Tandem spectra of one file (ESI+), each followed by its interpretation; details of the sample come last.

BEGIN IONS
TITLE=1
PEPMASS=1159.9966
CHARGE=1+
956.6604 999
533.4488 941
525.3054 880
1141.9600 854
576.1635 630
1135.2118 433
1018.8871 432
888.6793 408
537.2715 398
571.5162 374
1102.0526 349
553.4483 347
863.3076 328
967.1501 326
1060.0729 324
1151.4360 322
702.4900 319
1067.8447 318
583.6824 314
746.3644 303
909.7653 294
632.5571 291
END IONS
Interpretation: Ion formula probably C70H136NaO10+. Another ion of the same compound would help confirm this. RT = 3643 s

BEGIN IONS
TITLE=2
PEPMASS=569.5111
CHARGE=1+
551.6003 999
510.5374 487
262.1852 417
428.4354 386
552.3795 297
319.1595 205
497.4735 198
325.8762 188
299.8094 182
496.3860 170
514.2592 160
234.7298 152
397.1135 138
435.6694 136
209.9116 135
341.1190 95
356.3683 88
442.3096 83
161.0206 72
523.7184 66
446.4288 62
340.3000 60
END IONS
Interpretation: Ion formula probably C35H69O5+. Another ion of the same compound would help confirm this. RT = 3643 s

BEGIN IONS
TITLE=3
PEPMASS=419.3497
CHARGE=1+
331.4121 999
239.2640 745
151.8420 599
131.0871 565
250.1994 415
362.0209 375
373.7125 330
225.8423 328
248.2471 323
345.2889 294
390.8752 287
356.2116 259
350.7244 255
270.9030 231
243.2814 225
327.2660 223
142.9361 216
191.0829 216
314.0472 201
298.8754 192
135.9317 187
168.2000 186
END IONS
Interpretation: Ion formula C27H47O3+; adduct and structure open. A better scan would help confirm this. Some main peaks are unassigned, so the spectrum may be mixed. RT = 3713 s

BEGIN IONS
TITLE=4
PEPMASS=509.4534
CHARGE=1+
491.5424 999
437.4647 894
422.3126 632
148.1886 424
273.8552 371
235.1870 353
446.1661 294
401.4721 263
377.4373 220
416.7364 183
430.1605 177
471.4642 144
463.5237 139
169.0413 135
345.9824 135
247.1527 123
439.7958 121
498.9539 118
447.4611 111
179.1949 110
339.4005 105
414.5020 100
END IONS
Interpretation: Ion formula probably C32H61O4+. A better scan would help confirm this. Some main peaks are unassigned, so the spectrum may be mixed. RT = 3720 s

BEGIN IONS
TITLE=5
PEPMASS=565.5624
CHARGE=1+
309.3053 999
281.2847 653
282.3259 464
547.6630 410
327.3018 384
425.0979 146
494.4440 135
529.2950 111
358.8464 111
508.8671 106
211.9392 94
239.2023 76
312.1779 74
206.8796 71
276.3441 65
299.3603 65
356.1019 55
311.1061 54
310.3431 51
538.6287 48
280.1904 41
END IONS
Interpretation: Ion formula C36H73N2O2+; adduct and structure open. A better scan would help confirm this. RT = 3740 s

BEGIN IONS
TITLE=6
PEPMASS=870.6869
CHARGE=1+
184.0760 999 C12H10NO+
811.8851 63
772.4728 63
489.3682 55 C27H54O5P+
810.6681 53 C48H93NO6P+ (C2H4O2 lost)
852.6959 53
827.2365 49
834.1610 47
853.6752 45
783.8660 44
END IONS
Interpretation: A weak lead: PC 42:2, C50H96NO8P, [M+H]+. RT = 3748 s

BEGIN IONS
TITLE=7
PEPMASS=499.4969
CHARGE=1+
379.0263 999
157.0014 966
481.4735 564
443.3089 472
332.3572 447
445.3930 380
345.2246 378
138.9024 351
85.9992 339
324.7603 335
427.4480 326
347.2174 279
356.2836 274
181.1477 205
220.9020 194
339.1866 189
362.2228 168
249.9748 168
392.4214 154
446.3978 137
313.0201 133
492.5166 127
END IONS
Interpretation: Ion formula probably C32H65O3+. The selected precursor is its M+2 isotope peak. RT = 3825 s

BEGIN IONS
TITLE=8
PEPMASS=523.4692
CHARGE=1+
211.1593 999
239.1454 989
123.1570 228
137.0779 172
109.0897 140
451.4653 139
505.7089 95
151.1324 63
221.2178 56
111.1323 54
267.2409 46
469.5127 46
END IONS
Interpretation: Ion formula C33H63O4+; adduct and structure open. A better scan would help confirm this. RT = 4240 s

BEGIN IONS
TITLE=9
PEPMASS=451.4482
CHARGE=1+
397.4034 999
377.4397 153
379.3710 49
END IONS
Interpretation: Tentative formulas, best first: C30H59O2+, score 0.24. RT = 4253 s

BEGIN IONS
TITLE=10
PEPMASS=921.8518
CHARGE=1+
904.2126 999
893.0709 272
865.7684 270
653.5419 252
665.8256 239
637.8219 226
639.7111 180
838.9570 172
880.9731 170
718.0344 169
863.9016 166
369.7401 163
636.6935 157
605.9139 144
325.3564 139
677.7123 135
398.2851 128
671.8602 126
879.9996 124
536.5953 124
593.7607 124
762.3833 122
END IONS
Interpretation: Ion formula probably C57H113N2O6+. Another ion of the same compound would help confirm this. RT = 4370 s

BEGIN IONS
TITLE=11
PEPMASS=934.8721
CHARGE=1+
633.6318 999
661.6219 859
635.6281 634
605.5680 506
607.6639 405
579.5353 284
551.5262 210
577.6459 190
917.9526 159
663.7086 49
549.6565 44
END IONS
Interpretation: Ion formula probably C59H116NO6+. A better scan would help confirm this. RT = 4406 s

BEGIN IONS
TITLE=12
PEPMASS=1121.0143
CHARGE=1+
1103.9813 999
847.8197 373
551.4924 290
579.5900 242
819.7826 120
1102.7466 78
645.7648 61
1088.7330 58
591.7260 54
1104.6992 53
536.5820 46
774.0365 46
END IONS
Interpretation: Ion formula probably C73H134NO6+. RT = 4489 s

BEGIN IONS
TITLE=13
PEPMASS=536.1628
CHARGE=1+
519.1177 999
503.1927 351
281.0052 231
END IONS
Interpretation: Likely siloxane background ion. A better scan would help confirm this. RT = 4530 s

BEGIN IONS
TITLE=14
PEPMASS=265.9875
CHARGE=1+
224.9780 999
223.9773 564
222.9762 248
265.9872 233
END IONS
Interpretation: Likely inorganic or metal-containing ion. RT = 5283 s

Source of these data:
Organism: Mus musculus
Mass spectrometer: LTQ Orbitrap Velos
Run details: strain: C57BL/6J; method: LC-MS/MS lipidomics, positive mode, C18 150 mm; treatment: wild-type West Nile virus; material: brain cortex; time: 6 days; extract: MPLEx chloroform/methanol, lipid phase
Project: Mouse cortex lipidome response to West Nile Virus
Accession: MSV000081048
